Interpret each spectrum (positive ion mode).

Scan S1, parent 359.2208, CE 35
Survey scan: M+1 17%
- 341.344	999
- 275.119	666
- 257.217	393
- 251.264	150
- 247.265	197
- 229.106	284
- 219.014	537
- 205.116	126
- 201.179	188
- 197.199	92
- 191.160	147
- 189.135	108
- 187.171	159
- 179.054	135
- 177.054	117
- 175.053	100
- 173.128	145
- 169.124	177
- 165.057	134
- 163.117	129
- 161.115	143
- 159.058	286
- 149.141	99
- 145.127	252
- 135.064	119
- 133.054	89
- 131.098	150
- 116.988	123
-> Best ion formula, uncertain: C22H31O4+. This scan alone may not settle the call. Much of the strong signal is not assigned to this ion. RT 5726 s.

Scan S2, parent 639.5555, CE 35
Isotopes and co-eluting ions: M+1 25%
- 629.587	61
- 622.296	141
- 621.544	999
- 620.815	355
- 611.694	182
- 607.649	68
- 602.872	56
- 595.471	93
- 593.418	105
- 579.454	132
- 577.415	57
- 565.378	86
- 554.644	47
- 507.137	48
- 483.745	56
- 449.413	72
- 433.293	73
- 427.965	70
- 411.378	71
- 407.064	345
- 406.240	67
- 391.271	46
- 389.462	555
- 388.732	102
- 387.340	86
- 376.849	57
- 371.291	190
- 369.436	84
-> Best ion formula, uncertain: C39H75O6+. Much of the strong signal is not assigned to this ion. RT 5595 s.

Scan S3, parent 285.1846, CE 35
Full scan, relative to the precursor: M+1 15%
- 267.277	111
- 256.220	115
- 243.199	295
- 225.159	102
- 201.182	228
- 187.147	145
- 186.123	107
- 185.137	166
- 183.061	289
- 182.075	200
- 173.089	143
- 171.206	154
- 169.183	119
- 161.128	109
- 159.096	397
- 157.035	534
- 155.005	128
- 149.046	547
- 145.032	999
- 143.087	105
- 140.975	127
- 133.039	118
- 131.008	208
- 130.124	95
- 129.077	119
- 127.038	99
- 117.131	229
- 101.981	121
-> Best ion formula, uncertain: C19H25O2+. This scan alone may not settle the call. Much of the strong signal is not assigned to this ion. RT 5736 s.

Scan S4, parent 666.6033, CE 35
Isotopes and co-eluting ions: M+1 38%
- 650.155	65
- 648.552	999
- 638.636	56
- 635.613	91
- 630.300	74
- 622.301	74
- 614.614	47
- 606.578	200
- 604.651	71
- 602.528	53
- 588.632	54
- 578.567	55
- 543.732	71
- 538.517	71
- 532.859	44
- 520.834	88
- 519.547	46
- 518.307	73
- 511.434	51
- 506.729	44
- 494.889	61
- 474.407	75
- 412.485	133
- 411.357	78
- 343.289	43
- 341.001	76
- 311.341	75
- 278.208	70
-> Best ion formula, uncertain: C41H80NO5+. Much of the strong signal is not assigned to this ion. RT 5688 s.

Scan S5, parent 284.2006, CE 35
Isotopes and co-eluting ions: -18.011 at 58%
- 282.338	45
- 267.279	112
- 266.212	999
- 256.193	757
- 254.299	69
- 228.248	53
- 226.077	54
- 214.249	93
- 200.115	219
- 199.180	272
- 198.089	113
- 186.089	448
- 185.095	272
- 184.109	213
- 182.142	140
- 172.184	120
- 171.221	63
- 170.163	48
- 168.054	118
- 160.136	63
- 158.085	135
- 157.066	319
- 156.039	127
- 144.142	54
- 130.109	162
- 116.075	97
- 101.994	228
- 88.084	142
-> Best ion formula, uncertain: C19H26NO+. This scan alone may not settle the call. Much of the strong signal is not assigned to this ion. RT 5691 s.

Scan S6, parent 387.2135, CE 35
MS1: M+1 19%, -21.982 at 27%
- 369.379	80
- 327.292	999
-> Best ion formula, uncertain: C21H32NaO5+. This scan alone may not settle the call. Much of the strong signal is not assigned to this ion. RT 5630 s.

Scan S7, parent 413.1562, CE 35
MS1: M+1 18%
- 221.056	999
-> Composition C21H26NaO7+; not identified further. This scan alone may not settle the call. RT 5608 s.

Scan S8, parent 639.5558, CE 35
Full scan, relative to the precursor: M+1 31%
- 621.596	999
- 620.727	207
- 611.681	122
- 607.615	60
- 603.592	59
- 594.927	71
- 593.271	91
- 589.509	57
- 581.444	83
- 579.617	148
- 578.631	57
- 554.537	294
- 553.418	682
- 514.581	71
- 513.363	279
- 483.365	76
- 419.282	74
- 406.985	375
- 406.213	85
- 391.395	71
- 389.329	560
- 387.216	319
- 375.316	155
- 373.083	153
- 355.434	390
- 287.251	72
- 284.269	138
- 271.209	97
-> Best ion formula, uncertain: C39H75O6+. This scan alone may not settle the call. Much of the strong signal is not assigned to this ion. RT 5698 s.

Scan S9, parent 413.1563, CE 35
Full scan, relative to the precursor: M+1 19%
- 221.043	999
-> Composition C21H26NaO7+; not identified further. This scan alone may not settle the call. RT 5611 s.

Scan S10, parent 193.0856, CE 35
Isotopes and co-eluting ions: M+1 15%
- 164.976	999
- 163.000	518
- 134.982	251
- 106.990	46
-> Best ion formula, uncertain: C11H13O3+. This scan alone may not settle the call. Much of the strong signal is not assigned to this ion. RT 5609 s.

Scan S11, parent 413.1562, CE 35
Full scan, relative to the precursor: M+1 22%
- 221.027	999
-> Composition C21H26NaO7+; not identified further. This scan alone may not settle the call. Much of the strong signal is not assigned to this ion. RT 5613 s.

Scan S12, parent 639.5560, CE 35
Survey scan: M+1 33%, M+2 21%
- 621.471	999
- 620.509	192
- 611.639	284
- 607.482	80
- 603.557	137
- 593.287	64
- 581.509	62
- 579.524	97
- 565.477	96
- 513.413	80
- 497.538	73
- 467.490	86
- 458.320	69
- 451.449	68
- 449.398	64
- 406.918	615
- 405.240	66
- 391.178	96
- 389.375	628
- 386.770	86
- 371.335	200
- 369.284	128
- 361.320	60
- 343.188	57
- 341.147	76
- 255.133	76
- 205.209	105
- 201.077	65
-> Best ion formula, uncertain: C39H75O6+. This scan alone may not settle the call. Much of the strong signal is not assigned to this ion. RT 5640 s.

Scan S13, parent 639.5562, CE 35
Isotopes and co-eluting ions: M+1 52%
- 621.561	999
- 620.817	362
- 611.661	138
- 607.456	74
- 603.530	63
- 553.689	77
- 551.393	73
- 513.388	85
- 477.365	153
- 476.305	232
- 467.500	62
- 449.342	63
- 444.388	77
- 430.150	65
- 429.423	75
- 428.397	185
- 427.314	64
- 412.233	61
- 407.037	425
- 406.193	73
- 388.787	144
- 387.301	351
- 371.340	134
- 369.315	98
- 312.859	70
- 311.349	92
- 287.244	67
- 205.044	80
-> Best ion formula, uncertain: C39H75O6+. This scan alone may not settle the call. Much of the strong signal is not assigned to this ion. RT 5767 s.

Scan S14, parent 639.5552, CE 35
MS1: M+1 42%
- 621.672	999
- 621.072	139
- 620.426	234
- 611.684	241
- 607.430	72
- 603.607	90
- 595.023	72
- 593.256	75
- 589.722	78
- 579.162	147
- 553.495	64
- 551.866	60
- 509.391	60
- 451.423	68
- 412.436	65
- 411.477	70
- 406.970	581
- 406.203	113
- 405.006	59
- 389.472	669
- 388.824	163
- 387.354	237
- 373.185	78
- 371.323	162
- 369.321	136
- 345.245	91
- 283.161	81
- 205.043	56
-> Best ion formula, uncertain: C39H75O6+. This scan alone may not settle the call. Much of the strong signal is not assigned to this ion. RT 5787 s.

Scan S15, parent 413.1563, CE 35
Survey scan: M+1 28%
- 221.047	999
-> Composition C21H26NaO7+; not identified further. This scan alone may not settle the call. RT 5606 s.

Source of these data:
Listed for the study as a whole: Petroselinum crispum, blank sample
Acquired on: LTQ-FT (Thermo Fisher Scientific)
Run details: tissue: root; organism: Petroselinum crispum; treatment: cultivation shelf grown, 15N labeled
Dataset: LC-MS analysis of parsley
